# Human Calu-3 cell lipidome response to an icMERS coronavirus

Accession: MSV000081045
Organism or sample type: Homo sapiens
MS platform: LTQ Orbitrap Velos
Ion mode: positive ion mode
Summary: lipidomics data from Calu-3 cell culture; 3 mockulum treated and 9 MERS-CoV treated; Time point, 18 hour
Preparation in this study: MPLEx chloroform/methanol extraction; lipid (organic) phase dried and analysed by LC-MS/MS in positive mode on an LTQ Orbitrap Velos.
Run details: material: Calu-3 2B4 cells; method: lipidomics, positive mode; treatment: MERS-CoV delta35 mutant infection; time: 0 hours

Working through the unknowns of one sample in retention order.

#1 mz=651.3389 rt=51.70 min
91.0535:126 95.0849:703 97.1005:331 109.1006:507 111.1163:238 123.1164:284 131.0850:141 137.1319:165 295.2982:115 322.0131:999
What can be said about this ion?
Low-mass fragments fit 137.1319 C10H17+, 131.0850 C10H11+, 123.1164 C9H15+, 111.1163 C8H15+, 109.1006 C8H13+, 97.1005 C7H13+, 95.0849 C7H11+, 91.0535 C7H7+. Formula candidates: C40H47N2O6+ (score 0.16, explains 96%). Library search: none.

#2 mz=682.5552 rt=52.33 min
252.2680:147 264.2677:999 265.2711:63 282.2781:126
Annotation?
Probably HexCer 34:1;O2, C40H77NO8, as [M+H-H2O]+.
Assigned peaks: m/z 282.2781 C18H36NO+ | m/z 264.2677 C18H34N+ | m/z 252.2680 C17H34N+

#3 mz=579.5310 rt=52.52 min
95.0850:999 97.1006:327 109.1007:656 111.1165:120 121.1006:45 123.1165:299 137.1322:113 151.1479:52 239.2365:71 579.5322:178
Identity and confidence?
Best ion formula, uncertain: C37H71O4+.
Assigned peaks: m/z 579.5322 C37H71O4+ (precursor) | m/z 239.2365 C16H31O+ | m/z 151.1479 C11H19+ | m/z 137.1322 C10H17+ | m/z 123.1165 C9H15+ | m/z 121.1006 C9H13+ | m/z 111.1165 C8H15+ | m/z 109.1007 C8H13+ | m/z 97.1006 C7H13+ | m/z 95.0850 C7H11+

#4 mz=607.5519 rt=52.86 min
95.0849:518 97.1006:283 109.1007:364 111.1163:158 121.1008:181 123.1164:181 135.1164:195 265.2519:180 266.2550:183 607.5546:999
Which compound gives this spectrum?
Low-mass fragments fit 135.1164 C10H15+, 123.1164 C9H15+, 121.1008 C9H13+, 111.1163 C8H15+, 109.1007 C8H13+, 97.1006 C7H13+, 95.0849 C7H11+. Formula candidates: C41H71N2O+ (score 0.34, explains 64%). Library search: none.

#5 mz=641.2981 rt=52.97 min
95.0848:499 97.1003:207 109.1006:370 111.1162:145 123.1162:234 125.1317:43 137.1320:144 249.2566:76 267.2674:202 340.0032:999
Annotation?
Low-mass fragments fit 137.1320 C10H17+, 123.1162 C9H15+, 111.1162 C8H15+, 109.1006 C8H13+, 97.1003 C7H13+, 95.0848 C7H11+. Formula: undetermined. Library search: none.

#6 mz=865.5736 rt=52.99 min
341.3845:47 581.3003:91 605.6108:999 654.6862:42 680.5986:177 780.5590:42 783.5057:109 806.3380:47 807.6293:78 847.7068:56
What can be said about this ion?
Probably PI 36:1, C45H85O13P, as [M+H]+. Another ion of the same compound would help confirm this.

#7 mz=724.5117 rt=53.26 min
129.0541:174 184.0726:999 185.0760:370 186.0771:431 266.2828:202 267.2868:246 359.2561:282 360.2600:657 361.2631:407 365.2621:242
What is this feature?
Best ion formula, uncertain: C41H73NO7P+. The selected precursor is its M+2 isotope peak.

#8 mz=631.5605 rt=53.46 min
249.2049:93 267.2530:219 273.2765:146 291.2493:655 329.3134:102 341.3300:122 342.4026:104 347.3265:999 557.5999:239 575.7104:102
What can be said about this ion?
Best ion formula, uncertain: C41H75O4+. Much of the strong signal is not assigned to this ion.

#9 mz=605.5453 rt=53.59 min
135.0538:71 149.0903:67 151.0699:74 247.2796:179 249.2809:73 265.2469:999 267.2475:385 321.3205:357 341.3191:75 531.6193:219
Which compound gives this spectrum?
Best ion formula, uncertain: C39H73O4+.

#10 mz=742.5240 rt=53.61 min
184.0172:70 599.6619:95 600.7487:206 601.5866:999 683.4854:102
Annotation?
Best ion formula, uncertain: C41H75NO8P+. The selected precursor is its M+2 isotope peak.

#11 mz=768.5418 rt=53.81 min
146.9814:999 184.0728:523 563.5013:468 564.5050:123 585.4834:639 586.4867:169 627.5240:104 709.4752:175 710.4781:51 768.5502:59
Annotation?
Best ion formula, uncertain: C41H80NNaO8P+.
Assigned peaks: m/z 768.5502 C41H80NNaO8P+ (precursor) | m/z 709.4752 C38H71NaO8P+ | m/z 146.9814 C2H5NaO4P+

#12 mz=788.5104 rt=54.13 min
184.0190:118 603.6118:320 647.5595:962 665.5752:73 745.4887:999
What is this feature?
Best ion formula, uncertain: C43H76NNaO8P+. A better scan would help confirm this. Much of the strong signal is not assigned to this ion.

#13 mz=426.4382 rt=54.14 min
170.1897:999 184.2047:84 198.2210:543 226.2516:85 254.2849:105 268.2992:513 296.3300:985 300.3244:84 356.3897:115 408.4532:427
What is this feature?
Best ion formula, uncertain: C26H56N3O+.
Assigned peaks: m/z 300.3244 C19H42NO+ | m/z 296.3300 C20H42N+ | m/z 268.2992 C18H38N+ | m/z 226.2516 C15H32N+ | m/z 198.2210 C13H28N+ | m/z 184.2047 C12H26N+ | m/z 170.1897 C11H24N+

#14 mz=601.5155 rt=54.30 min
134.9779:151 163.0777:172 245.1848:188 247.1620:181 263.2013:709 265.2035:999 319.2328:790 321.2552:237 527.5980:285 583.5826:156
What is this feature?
Best ion formula, uncertain: C39H69O4+. A better scan would help confirm this.

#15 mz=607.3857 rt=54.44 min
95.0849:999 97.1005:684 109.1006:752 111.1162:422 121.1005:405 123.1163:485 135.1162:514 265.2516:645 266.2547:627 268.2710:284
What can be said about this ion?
Best ion formula, uncertain: C38H56O4P+. A better scan would help confirm this.
Assigned peaks: m/z 265.2516 C18H33O+ | m/z 135.1162 C10H15+ | m/z 123.1163 C9H15+ | m/z 121.1005 C9H13+ | m/z 111.1162 C8H15+ | m/z 109.1006 C8H13+ | m/z 97.1005 C7H13+ | m/z 95.0849 C7H11+
Possible structures for C38H55O4P [M+H]+ (probability): 0.10 CC(C)(C)c1ccc(OP(=O)(Oc2ccc(C(C)(C)C)cc2C(C)(C)C)Oc2ccc(C(C)(C)C)cc2C(C)(C)C)cc1 (in silico) | 0.90 something else

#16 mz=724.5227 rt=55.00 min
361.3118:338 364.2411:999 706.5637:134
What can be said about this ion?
Best ion formula, uncertain: C41H75NO7P+. A better scan would help confirm this.

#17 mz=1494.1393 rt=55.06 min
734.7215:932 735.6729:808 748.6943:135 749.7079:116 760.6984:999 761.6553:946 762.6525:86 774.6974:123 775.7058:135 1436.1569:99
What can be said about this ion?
Best ion formula, uncertain: C80H164N2NaO16P2+. Another ion of the same compound would help confirm this. Much of the strong signal is not assigned to this ion.

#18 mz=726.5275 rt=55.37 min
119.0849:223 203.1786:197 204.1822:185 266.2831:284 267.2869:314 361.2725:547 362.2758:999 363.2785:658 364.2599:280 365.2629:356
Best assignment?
Best ion formula, uncertain: C41H75NO7P+. The selected precursor is its M+2 isotope peak.

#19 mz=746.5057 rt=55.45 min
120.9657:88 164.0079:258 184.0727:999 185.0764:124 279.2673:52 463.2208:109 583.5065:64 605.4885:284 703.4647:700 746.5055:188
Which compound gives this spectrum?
Best ion formula, uncertain: C41H74NNaO7P+. Likely class: Glycerophospholipids.
Assigned peaks: m/z 746.5055 C41H74NNaO7P+ (precursor) | m/z 703.4647 C39H69NaO7P+ | m/z 463.2208 C23H37NaO6P+ | m/z 279.2673 C19H35O+ | m/z 164.0079 C2H8NNaO4P+

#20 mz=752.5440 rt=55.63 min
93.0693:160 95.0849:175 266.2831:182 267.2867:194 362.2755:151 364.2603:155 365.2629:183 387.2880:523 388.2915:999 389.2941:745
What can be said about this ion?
Low-mass fragments fit 95.0849 C7H11+, 93.0693 C7H9+. Formula: undetermined. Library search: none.

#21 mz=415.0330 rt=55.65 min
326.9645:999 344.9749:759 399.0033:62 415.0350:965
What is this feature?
Reads as inorganic or metal-containing ion.

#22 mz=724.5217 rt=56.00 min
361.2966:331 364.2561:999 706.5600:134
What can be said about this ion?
Best ion formula, uncertain: C41H75NO7P+.

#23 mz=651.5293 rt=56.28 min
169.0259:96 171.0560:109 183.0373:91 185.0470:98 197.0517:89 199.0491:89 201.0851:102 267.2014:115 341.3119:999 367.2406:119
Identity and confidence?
Ion formula C43H71O4+; adduct and structure open. A better scan would help confirm this. Much of the strong signal is not assigned to this ion.

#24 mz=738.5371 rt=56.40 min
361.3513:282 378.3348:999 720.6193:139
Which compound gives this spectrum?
Ion formula C42H77NO7P+; adduct and structure open. A better scan would help confirm this.
Assigned peaks: m/z 378.3348 C24H44NO2+

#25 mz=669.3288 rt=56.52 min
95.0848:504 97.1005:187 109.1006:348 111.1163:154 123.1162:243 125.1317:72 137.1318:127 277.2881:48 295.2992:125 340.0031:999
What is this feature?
Low-mass fragments fit 137.1318 C10H17+, 125.1317 C9H17+, 123.1162 C9H15+, 111.1163 C8H15+, 109.1006 C8H13+, 97.1005 C7H13+, 95.0848 C7H11+. Formula: undetermined. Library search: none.

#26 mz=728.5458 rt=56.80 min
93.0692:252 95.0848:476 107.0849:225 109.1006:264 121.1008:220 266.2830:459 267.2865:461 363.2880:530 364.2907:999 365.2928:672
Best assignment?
Low-mass fragments fit 121.1008 C9H13+, 109.1006 C8H13+, 107.0849 C8H11+, 95.0848 C7H11+, 93.0692 C7H9+. Formula: undetermined. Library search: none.

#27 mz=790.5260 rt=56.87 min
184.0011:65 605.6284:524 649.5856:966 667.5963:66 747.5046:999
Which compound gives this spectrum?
Best ion formula, uncertain: C43H78NNaO8P+. A better scan would help confirm this. Much of the strong signal is not assigned to this ion.

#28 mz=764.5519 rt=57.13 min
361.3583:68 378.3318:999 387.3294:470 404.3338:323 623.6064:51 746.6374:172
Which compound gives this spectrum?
Ion formula C44H79NO7P+; adduct and structure open. A better scan would help confirm this.

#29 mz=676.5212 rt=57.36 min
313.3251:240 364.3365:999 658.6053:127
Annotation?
Ion formula C37H75NO7P+; adduct and structure open. A better scan would help confirm this.

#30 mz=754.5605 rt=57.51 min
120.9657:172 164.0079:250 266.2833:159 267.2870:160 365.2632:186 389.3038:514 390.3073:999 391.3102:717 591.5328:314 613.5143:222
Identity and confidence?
Formula: undetermined. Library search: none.

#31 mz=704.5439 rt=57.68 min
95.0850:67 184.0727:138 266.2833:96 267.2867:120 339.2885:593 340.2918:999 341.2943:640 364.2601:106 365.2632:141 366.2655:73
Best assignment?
Best ion formula, uncertain: C39H77NO7P+. The selected precursor is its M+2 isotope peak.

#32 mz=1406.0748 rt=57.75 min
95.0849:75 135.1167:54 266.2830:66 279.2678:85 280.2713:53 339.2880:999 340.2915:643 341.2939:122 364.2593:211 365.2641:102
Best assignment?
Low-mass fragments fit 135.1167 C10H15+, 95.0849 C7H11+. Formula: undetermined. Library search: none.

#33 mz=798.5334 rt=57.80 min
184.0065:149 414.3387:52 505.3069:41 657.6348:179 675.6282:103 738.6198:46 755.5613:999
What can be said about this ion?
Ion formula C45H78NNaO7P+; adduct and structure open. A better scan would help confirm this.

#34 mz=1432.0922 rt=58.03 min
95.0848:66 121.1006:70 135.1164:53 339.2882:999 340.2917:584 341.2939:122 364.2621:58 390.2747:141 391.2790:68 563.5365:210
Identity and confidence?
Low-mass fragments fit 135.1164 C10H15+, 121.1006 C9H13+, 95.0848 C7H11+. Formula: undetermined. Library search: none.
